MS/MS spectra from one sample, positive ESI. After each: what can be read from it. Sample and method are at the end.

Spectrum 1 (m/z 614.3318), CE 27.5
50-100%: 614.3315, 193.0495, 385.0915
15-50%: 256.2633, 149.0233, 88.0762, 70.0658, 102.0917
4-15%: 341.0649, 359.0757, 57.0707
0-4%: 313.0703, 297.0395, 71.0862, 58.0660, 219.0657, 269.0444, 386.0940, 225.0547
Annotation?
Tentative formulas, best first: C34H48NO9+ 0.55. Assuming C34H48NO9+: fragments: 385.0915 C20H17O8+, 359.0757 C18H15O8+, 341.0649 C18H13O7+, 313.0703 C17H13O6+, 297.0395 C16H9O6+, 256.2633 C16H34NO+, 193.0495 C10H9O4+, 149.0233 C8H5O3+, 71.0862 C5H11+, 57.0707 C4H9+.

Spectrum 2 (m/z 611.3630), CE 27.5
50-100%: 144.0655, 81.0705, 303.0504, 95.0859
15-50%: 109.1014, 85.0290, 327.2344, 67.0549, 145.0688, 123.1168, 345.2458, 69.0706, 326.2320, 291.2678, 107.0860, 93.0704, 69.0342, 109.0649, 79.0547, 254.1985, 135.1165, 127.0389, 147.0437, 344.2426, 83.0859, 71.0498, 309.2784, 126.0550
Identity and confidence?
By mass alone: 144.0655 C6H10NO3+, 135.1165 C10H15+, 127.0389 C6H7O3+, 126.0550 C6H8NO2+, 123.1168 C9H15+, 109.1014 C8H13+, 109.0649 C7H9O+, 107.0860 C8H11+, 95.0859 C7H11+, 93.0704 C7H9+, 85.0290 C4H5O2+, 83.0859 C6H11+, 81.0705 C6H9+, 79.0547 C6H7+, 71.0498 C4H7O+.

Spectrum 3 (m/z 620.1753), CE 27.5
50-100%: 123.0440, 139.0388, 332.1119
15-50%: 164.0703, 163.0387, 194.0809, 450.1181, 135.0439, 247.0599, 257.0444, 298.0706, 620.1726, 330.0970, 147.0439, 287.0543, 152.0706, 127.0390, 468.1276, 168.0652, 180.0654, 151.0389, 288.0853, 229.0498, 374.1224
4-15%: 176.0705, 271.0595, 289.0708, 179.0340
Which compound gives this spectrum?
Best ion formula, uncertain: C32H30NO12+.
Peaks: 123.0440 C7H7O2+; 127.0390 C6H7O3+; 135.0439 C8H7O2+; 139.0388 C7H7O3+; 147.0439 C9H7O2+; 151.0389 C8H7O3+; 152.0706 C8H10NO2+; 163.0387 C9H7O3+; 164.0703 C9H10NO2+; 168.0652 C8H10NO3+; 176.0705 C10H10NO2+; 179.0340 C9H7O4+; 180.0654 C9H10NO3+; 194.0809 C10H12NO3+; 229.0498 C13H9O4+; 247.0599 C13H11O5+; 257.0444 C14H9O5+; 271.0595 C15H11O5+; 287.0543 C15H11O6+; 288.0853 C15H14NO5+; 289.0708 C15H13O6+; 298.0706 C16H12NO5+; 330.0970 C17H16NO6+; 332.1119 C17H18NO6+; 374.1224 C19H20NO7+; 450.1181 C24H20NO8+; 468.1276 C24H22NO9+; 620.1726 C32H30NO12+ (precursor)

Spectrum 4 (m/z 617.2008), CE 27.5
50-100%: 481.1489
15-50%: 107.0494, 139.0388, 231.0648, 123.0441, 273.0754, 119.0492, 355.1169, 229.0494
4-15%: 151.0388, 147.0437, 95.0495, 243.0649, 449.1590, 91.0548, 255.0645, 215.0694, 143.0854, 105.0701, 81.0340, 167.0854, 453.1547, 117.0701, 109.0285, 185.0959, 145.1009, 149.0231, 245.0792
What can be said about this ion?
Best ion formula, uncertain: C34H33O11+.
Peaks: 81.0340 C5H5O+; 91.0548 C7H7+; 95.0495 C6H7O+; 105.0701 C8H9+; 107.0494 C7H7O+; 109.0285 C6H5O2+; 117.0701 C9H9+; 119.0492 C8H7O+; 123.0441 C7H7O2+; 139.0388 C7H7O3+; 143.0854 C11H11+; 145.1009 C11H13+; 147.0437 C9H7O2+; 149.0231 C8H5O3+; 151.0388 C8H7O3+; 167.0854 C13H11+; 185.0959 C13H13O+; 215.0694 C13H11O3+; 229.0494 C13H9O4+; 231.0648 C13H11O4+; 243.0649 C14H11O4+; 255.0645 C15H11O4+; 273.0754 C15H13O5+; 355.1169 C20H19O6+; 449.1590 C26H25O7+; 453.1547 C25H25O8+; 481.1489 C26H25O9+

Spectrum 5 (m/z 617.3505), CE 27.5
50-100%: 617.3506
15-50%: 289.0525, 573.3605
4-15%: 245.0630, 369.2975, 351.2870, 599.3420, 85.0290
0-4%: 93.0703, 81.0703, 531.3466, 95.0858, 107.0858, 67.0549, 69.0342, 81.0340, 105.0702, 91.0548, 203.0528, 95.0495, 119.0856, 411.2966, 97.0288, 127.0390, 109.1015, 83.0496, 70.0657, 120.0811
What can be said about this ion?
Losses from the precursor: H2O to 599.3420, CO2 to 573.3605. By mass alone: 127.0390 C6H7O3+, 120.0811 C8H10N+, 119.0856 C9H11+, 109.1015 C8H13+, 107.0858 C8H11+, 105.0702 C8H9+, 97.0288 C5H5O2+, 95.0858 C7H11+, 95.0495 C6H7O+, 93.0703 C7H9+, 91.0548 C7H7+, 85.0290 C4H5O2+, 83.0496 C5H7O+, 81.0703 C6H9+, 81.0340 C5H5O+, 70.0657 C4H8N+.

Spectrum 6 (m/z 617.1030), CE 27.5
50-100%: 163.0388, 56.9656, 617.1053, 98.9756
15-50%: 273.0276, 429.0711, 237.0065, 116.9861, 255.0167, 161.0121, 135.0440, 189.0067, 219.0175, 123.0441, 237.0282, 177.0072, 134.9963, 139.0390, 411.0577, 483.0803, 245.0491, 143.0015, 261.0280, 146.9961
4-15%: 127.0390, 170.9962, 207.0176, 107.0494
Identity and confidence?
By mass alone: 139.0390 C7H7O3+, 127.0390 C6H7O3+, 123.0441 C7H7O2+, 107.0494 C7H7O+.

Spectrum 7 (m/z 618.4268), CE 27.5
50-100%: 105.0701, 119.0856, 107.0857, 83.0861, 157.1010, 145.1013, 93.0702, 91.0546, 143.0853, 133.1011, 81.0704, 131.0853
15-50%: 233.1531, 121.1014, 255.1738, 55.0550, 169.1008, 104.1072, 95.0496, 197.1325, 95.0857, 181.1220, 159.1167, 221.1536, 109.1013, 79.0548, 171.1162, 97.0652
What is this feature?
By mass alone: 171.1162 C13H15+, 169.1008 C13H13+, 159.1167 C12H15+, 157.1010 C12H13+, 145.1013 C11H13+, 143.0853 C11H11+, 133.1011 C10H13+, 131.0853 C10H11+, 121.1014 C9H13+, 119.0856 C9H11+, 109.1013 C8H13+, 107.0857 C8H11+, 105.0701 C8H9+, 104.1072 C5H14NO+, 97.0652 C6H9O+, 95.0857 C7H11+, 95.0496 C6H7O+, 93.0702 C7H9+, 91.0546 C7H7+, 83.0861 C6H11+, 81.0704 C6H9+, 79.0548 C6H7+. Often a marker: 104.1072 (choline), 91.0546 (benzyl or tropylium); isomers are possible. Tentative formulas, best first: C36H61NO5P+ 0.19.

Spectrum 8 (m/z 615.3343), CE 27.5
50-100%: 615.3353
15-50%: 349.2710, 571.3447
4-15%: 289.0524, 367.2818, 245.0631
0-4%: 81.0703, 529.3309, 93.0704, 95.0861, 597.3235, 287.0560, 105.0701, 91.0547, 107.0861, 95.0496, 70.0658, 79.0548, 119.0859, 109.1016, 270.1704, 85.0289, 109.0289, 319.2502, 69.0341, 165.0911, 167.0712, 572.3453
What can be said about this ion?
C29H52NaO12+; most likely C29H52O12 as [M+Na]+. No structure assigned.
Peaks: 69.0341 C4H5O+; 79.0548 C6H7+; 81.0703 C6H9+; 85.0289 C4H5O2+; 91.0547 C7H7+; 93.0704 C7H9+; 95.0496 C6H7O+; 95.0861 C7H11+; 105.0701 C8H9+; 107.0861 C8H11+; 109.0289 C6H5O2+; 109.1016 C8H13+; 119.0859 C9H11+; 165.0911 C10H13O2+; 245.0631 C8H14NaO7+; 287.0560 C15H11O6+; 289.0524 C9H14NaO9+; 349.2710 C20H38NaO3+; 367.2818 C20H40NaO4+; 571.3447 C28H52NaO10+; 597.3235 C29H50NaO11+; 615.3353 C29H52NaO12+ (precursor)

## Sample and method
Species named by the depositors: Dioscorea bulbifera
Acquired on: Q Exactive
Study: Reference metabolome of Dioscorea bulbifera, several tissues, redundant spectra removed
